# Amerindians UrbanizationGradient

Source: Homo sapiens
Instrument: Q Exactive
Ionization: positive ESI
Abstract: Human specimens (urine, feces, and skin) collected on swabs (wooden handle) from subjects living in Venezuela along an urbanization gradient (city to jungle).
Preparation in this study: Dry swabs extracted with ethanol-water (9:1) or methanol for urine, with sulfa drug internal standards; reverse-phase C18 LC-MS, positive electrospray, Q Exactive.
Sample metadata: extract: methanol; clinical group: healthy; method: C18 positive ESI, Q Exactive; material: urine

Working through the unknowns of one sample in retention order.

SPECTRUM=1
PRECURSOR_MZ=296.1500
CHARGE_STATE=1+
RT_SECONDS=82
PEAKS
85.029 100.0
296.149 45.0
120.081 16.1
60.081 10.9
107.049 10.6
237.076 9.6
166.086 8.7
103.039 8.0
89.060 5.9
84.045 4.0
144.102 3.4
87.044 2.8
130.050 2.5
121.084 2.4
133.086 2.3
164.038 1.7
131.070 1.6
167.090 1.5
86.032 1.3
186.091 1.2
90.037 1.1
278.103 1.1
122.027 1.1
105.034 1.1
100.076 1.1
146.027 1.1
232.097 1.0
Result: Likely formula C15H21NO5 ([M+H]+, ion C15H22NO5+).
Peak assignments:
296.149 C15H22NO5+ (precursor)
237.076 C12H13O5+ loss of C3H9N
166.086 C9H12NO2+ loss of C6H10O3
120.081 C8H10N+ loss of C7H12O5
107.049 C7H7O+ loss of C8H15NO4
103.039 C4H7O3+ loss of C11H15NO2
89.060 C4H9O2+
85.029 C4H5O2+
84.045 C4H6NO+
60.081 C3H10N+
Candidates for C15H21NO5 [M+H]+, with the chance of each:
4-hydroxyphenylacetoylcarnitine, C[N+](C)(C)CC(CC(=O)[O-])OC(=O)Cc1ccc(O)cc1 0.25
C[N+](C)(C)CC(CC(=O)[O-])OC(=O)Cc1cccc(O)c1 (in silico) 0.03
not listed 0.72

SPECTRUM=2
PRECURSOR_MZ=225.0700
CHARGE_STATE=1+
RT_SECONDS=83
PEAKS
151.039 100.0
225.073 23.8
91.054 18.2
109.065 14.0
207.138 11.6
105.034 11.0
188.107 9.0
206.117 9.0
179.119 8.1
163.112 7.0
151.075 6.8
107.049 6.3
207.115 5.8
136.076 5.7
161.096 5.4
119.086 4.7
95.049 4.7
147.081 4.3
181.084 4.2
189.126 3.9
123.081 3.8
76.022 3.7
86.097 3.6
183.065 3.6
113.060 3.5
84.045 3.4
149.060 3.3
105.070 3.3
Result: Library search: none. Formula: undetermined. Fragments with one fitting formula: 109.065 C7H9O+, 107.049 C7H7O+, 91.054 C7H7+.

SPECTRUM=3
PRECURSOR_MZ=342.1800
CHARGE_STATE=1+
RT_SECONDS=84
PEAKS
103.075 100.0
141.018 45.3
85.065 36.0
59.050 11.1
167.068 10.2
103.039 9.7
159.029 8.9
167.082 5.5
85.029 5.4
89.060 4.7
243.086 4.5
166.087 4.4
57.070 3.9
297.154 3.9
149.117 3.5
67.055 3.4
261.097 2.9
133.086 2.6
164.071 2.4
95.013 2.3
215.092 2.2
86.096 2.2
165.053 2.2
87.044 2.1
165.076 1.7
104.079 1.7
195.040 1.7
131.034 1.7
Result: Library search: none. Formula: undetermined. Fragments with one fitting formula: 167.082 C8H11N2O2+, 103.075 C5H11O2+, 103.039 C4H7O3+, 85.065 C5H9O+, 85.029 C4H5O2+, 59.050 C3H7O+.
